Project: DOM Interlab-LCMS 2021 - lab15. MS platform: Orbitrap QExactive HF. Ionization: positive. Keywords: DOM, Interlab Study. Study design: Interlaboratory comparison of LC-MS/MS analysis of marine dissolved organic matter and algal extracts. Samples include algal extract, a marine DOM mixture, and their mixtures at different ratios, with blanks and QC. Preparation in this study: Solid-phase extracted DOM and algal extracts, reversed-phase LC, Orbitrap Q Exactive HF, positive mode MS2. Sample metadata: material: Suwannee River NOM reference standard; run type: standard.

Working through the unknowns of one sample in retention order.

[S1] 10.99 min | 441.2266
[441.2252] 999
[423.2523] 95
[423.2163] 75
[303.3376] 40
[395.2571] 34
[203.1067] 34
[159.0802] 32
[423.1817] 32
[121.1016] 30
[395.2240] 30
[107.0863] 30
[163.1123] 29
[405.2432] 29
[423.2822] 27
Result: Mass differences fit CH2O2 to 395.2240. Small ions: 163.1123 C11H15O+, 121.1016 C9H13+, 107.0863 C8H11+.

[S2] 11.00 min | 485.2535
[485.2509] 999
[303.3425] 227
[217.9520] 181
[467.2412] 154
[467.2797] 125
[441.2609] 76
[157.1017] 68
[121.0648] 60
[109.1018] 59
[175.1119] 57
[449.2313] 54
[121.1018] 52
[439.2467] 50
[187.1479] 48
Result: Small ions: 157.1017 C12H13+, 121.1018 C9H13+, 109.1018 C8H13+.

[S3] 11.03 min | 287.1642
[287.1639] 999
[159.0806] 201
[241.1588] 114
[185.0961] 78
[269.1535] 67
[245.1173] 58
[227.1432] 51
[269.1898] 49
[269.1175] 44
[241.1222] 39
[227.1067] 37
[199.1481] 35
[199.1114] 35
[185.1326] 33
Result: Likely formula C18H22O3 ([M+H]+, ion C18H23O3+). (p = 0.82).
Peaks:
  159.0806: C11H11O+ loss of C7H12O2
  185.0961: C13H13O+ loss of C5H10O2
  185.1326: C14H17+ loss of C4H6O3
  199.1481: C15H19+ loss of C3H4O3
  227.1067: C15H15O2+ loss of C3H8O
  227.1432: C16H19O+ loss of C2H4O2
  241.1588: C17H21O+ loss of CH2O2
  245.1173: C15H17O3+ loss of C3H6
  287.1639: precursor
Ranked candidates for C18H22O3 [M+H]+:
  Cc1ccc2c(c1)C(=O)CC1C(C)(C(=O)O)CCCC21C (0.10)
  CC(=O)c1ccc2c(c1)C1(C)CCCC2(C)C1CC(=O)O (0.05)
  other (0.85)

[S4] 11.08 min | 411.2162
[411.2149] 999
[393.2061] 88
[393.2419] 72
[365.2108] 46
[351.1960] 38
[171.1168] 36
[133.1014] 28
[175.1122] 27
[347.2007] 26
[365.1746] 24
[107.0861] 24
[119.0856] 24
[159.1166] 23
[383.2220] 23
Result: Mass differences fit H2O to 393.2061, CO to 383.2220, C2H4O2 to 351.1960, CH2O2 + H2O to 347.2007. Small ions: 133.1014 C10H13+, 119.0856 C9H11+, 107.0861 C8H11+.

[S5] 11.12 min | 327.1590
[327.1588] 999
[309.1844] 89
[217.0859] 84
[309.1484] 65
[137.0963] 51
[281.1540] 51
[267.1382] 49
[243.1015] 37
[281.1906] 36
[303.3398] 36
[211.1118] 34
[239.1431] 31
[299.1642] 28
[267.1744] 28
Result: Composition C20H23O4+; not identified further. (p = 0.99).
Peaks:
  137.0963: C9H13O+ loss of C11H10O3
  211.1118: C15H15O+ loss of C5H8O3
  217.0859: C13H13O3+ loss of C7H10O
  239.1431: C17H19O+ loss of C3H4O3
  267.1382: C18H19O2+ loss of C2H4O2
  281.1540: C19H21O2+ loss of CH2O2
  327.1588: precursor

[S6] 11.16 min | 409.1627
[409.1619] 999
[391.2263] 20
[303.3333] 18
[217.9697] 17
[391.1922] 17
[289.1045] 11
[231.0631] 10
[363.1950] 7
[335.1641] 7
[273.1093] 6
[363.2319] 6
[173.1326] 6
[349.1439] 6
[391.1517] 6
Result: Best ion formula, uncertain: C22H26NaO6+.

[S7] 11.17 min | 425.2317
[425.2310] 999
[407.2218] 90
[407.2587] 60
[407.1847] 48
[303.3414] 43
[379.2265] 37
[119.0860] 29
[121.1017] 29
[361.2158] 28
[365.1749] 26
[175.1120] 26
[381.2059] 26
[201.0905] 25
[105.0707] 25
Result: Mass differences fit H2O to 407.2218. Small ions: 121.1017 C9H13+, 119.0860 C9H11+, 105.0707 C8H9+.

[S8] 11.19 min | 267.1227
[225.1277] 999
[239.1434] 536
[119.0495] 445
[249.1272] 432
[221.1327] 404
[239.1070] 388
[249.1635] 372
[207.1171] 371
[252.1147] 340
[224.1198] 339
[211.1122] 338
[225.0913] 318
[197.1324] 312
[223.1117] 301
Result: Best ion formula, uncertain: C14H19O5+. This spectrum alone may not be enough to confirm it.

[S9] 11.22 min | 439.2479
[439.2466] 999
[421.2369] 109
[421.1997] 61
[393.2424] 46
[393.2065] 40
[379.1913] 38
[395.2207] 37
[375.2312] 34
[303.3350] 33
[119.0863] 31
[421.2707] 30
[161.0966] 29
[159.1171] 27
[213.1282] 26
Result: Small ions: 159.1171 C12H15+, 119.0863 C9H11+.

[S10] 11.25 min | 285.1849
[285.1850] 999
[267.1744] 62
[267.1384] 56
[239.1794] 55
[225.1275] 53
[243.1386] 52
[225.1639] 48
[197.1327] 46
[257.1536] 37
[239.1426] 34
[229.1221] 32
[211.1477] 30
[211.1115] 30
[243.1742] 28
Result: Composition C19H25O2+; not identified further. (p = 1.00).
Peaks:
  197.1327: C15H17+ loss of C4H8O2
  225.1275: C16H17O+ loss of C3H8O
  225.1639: C17H21+ loss of C2H4O2
  243.1386: C16H19O2+ loss of C3H6
  285.1850: precursor

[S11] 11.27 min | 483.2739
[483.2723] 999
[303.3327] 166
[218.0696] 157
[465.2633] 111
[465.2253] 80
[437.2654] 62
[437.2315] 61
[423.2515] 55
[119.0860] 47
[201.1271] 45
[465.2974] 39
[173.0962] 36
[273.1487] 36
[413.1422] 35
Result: Small ions: 119.0860 C9H11+.

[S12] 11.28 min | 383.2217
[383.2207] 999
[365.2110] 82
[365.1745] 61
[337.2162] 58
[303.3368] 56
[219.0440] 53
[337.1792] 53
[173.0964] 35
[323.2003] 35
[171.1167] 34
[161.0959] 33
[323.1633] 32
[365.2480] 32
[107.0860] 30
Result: Small ions: 107.0860 C8H11+.

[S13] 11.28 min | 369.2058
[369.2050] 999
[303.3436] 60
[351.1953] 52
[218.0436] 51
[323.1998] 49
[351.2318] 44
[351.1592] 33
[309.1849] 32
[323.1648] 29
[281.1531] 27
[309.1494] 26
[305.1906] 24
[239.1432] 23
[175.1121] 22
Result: Mass differences fit C2H6O to 323.1648, C2H4O2 to 309.1849, CH2O2 + H2O to 305.1906.

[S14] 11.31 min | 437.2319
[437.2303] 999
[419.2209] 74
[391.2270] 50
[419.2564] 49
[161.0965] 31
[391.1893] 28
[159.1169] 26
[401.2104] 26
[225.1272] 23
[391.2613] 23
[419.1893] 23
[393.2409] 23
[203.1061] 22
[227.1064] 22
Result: Mass differences fit CH2O2 to 391.2270.

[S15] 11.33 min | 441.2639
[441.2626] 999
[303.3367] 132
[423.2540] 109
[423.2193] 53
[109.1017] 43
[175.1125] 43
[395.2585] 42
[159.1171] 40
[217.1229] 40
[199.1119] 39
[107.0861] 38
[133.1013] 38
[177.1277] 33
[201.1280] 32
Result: Mass differences fit H2O to 423.2540. Small ions: 159.1171 C12H15+, 133.1013 C10H13+, 109.1017 C8H13+, 107.0861 C8H11+.
